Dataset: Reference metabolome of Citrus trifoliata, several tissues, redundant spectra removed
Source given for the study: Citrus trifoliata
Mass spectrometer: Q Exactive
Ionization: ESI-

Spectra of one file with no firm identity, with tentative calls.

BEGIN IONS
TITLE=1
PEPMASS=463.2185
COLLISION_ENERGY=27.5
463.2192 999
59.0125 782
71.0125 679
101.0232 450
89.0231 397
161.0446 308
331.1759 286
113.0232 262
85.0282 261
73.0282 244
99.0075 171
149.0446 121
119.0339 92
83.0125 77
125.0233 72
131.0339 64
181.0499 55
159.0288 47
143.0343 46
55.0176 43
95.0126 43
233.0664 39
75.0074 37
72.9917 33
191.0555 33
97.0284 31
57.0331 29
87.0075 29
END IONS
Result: Ion formula probably C21H35O11-. This spectrum alone may not be enough to confirm it.

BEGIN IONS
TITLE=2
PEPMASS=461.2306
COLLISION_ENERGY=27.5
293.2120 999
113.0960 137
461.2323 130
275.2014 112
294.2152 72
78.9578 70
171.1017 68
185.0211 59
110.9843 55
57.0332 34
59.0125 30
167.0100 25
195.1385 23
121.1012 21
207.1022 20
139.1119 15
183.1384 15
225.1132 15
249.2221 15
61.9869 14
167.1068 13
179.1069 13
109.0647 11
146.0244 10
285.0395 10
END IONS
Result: C22H38O8P-; most likely C22H39O8P as [M-H]-. No structure assigned. Class: Glycerophospholipids.
Fragment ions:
- 461.2323 C22H38O8P- (precursor)
- 293.2120 C18H29O3-
- 275.2014 C18H27O2-
Ranked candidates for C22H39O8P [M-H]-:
- CCC=CCC1OC1CC=CCCCCCCCC(=O)OCC(O)COP(=O)(O)OC (in silico), p=0.15
- CCCCCC(=O)C=CC=CCCCCCCCC(=O)OCC(O)COP(=O)(O)OC (in silico), p=0.07
- something else, p=0.78

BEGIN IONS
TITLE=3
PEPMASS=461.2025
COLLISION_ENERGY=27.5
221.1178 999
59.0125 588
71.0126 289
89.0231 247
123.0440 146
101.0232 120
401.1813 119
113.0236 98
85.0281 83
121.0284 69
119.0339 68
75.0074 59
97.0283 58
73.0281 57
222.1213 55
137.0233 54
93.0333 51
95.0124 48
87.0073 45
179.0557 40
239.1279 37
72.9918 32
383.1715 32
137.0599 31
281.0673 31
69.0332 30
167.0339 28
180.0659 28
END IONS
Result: Ion formula probably C21H33O11-. This spectrum alone may not be enough to confirm it.

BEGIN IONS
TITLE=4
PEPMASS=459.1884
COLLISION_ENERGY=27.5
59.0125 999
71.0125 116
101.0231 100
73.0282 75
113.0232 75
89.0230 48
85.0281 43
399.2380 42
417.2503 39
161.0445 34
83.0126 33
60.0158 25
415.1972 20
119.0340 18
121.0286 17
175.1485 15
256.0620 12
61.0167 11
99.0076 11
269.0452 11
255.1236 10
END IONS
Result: Candidate ion formulas, none certain: C22H27N4O7-, score 0.39. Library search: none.

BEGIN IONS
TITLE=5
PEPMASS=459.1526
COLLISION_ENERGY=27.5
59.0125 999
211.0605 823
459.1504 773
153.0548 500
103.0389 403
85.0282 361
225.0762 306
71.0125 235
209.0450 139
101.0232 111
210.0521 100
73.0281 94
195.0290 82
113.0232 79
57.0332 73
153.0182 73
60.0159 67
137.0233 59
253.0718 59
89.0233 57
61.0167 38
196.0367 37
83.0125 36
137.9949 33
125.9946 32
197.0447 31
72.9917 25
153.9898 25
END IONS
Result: Candidate ion formulas, none certain: C21H23N4O8-, score 0.08. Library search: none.

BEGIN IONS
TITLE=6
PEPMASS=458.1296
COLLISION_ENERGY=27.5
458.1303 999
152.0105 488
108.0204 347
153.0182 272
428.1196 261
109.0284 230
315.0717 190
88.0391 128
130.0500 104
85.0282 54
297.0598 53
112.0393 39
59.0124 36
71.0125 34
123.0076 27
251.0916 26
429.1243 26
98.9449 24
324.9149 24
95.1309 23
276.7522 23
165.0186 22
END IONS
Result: Likely metal adduct ion.

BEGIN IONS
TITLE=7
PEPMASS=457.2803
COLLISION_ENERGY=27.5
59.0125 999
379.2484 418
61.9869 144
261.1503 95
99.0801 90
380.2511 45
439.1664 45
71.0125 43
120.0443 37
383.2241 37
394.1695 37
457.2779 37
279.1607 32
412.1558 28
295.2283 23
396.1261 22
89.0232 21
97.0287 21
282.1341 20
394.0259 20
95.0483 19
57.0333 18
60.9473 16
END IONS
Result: Ion formula probably C24H41O8-.

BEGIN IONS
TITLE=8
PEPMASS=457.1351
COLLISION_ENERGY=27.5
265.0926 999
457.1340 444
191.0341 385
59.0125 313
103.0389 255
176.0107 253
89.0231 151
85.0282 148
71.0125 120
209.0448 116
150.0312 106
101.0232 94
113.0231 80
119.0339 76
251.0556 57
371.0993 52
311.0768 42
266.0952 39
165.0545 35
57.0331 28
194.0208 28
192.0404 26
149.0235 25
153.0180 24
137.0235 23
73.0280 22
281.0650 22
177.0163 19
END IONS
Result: Likely metal adduct ion.

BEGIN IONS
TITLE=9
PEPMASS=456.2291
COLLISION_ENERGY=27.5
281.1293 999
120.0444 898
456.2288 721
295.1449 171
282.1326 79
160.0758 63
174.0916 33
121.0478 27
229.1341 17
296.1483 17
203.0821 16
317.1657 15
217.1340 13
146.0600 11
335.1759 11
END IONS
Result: C28H30N3O3-; most likely C28H31N3O3 as [M-H]-. No structure assigned.
Fragment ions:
- 456.2288 C28H30N3O3- (precursor)
- 295.1449 C18H19N2O2-
- 281.1293 C17H17N2O2-
Ranked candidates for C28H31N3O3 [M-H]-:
- N-[4-[3-benzamidopropyl(benzoyl)amino]butyl]benzamide, O=C(NCCCCN(CCCNC(=O)c1ccccc1)C(=O)c1ccccc1)c1ccccc1, p=0.16
- N-[4-(4-benzoylpiperazin-1-yl)phenyl]-4-butoxybenzamide, CCCCOc1ccc(C(=O)Nc2ccc(N3CCN(C(=O)c4ccccc4)CC3)cc2)cc1, p=0.04
- something else, p=0.80

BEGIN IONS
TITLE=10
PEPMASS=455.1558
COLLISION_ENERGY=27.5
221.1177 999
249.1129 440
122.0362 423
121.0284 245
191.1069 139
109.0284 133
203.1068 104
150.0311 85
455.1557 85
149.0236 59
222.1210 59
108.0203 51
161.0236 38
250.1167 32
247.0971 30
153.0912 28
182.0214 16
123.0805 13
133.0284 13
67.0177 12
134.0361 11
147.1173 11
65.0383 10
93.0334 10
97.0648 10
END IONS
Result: Small ions: 150.0311 C6H4N3O2-, 122.0362 C5H4N3O-, 108.0203 C4H2N3O-. Formula: undetermined. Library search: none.

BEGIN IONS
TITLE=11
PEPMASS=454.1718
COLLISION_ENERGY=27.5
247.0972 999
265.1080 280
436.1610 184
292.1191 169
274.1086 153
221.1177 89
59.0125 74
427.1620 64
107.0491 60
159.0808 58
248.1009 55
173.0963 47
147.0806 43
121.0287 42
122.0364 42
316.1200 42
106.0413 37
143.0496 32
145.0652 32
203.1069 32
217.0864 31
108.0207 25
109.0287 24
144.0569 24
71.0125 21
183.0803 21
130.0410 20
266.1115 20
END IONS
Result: Losses from the precursor: H2O to 436.1610, C6H10O5 to 292.1191, C6H12O6 to 274.1086. Formula: undetermined. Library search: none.

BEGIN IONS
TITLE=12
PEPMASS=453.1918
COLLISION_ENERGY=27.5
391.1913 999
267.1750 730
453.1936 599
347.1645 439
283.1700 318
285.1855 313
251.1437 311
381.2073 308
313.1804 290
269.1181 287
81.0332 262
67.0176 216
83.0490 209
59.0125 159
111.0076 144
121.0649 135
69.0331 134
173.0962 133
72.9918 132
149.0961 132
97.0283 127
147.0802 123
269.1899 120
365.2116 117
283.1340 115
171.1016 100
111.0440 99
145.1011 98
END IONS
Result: C26H29O7-; most likely C26H30O7 as [M-H]-. No structure assigned.
Fragment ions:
- 453.1936 C26H29O7- (precursor)
- 391.1913 C25H27O4- (CH2O3 lost)
- 381.2073 C24H29O4- (C2O3 lost)
- 365.2116 C24H29O3- (C2O4 lost)
- 313.1804 C20H25O3-
- 285.1855 C19H25O2-
- 283.1700 C19H23O2-
- 283.1340 C18H19O3-
- 269.1181 C17H17O3-
- 267.1750 C19H23O-
- 251.1437 C18H19O-

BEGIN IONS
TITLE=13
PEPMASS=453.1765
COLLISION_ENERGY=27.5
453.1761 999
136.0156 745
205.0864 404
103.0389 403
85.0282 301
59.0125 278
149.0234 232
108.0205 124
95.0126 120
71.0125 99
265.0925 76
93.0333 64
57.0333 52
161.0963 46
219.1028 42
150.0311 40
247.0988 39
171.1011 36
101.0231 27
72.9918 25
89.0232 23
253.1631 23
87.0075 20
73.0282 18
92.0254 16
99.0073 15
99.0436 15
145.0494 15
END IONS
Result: Small ions: 150.0311 C6H4N3O2-, 108.0205 C4H2N3O-. Formula: undetermined. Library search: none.

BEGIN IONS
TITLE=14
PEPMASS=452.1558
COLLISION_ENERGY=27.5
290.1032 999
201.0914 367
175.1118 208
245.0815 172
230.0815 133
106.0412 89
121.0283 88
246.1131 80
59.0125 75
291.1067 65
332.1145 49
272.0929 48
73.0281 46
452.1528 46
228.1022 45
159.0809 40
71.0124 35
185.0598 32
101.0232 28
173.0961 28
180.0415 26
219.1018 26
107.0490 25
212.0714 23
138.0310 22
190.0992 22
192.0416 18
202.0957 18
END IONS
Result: Ion formula probably C21H26NO10-.
Fragment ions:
- 452.1528 C21H26NO10- (precursor)
- 332.1145 C17H18NO6-
- 290.1032 C15H16NO5-
- 272.0929 C15H14NO4-
- 246.1131 C14H16NO3-
- 245.0815 C14H13O4-
- 159.0809 C11H11O-

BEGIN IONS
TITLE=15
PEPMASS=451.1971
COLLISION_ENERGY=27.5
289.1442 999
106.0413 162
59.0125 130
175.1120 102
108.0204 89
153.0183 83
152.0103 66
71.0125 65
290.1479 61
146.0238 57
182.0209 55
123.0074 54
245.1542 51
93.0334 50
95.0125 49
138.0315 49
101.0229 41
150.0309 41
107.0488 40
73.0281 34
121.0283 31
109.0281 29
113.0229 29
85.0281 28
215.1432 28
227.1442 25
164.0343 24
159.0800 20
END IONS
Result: Losses from the precursor: C6H10O5 to 289.1442. Small ions: 108.0204 C4H2N3O-, 106.0413 C5H4N3-. Formula: undetermined. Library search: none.

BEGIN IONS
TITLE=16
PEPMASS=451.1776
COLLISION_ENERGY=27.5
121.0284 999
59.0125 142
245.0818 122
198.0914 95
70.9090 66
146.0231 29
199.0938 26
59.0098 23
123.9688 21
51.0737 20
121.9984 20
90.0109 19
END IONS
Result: The ion is C26H27O7-.

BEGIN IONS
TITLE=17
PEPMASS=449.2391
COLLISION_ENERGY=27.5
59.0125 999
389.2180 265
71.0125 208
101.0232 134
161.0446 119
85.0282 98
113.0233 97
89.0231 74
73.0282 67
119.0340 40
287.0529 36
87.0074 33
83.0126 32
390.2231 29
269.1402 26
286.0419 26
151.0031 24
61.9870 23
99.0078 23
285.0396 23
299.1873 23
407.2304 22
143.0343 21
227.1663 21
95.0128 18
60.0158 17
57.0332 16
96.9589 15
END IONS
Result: Ion formula probably C21H37O10-. This spectrum alone may not be enough to confirm it.

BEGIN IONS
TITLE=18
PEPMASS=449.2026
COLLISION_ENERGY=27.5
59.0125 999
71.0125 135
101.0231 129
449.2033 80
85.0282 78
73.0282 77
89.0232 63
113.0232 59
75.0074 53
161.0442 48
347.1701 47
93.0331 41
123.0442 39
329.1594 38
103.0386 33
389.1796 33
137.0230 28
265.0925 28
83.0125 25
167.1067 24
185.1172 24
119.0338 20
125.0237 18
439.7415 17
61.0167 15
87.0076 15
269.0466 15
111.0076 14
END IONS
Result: Ion formula probably C20H33O11-. This spectrum alone may not be enough to confirm it.

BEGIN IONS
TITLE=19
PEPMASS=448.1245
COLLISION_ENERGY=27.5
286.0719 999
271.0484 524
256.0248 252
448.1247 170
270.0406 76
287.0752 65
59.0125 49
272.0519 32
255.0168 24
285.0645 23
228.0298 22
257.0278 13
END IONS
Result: C21H22NO10-; most likely C21H23NO10 as [M-H]-. No structure assigned.
Fragment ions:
- 448.1247 C21H22NO10- (precursor)
- 286.0719 C15H12NO5-
- 271.0484 C14H9NO5-•
- 270.0406 C14H8NO5-
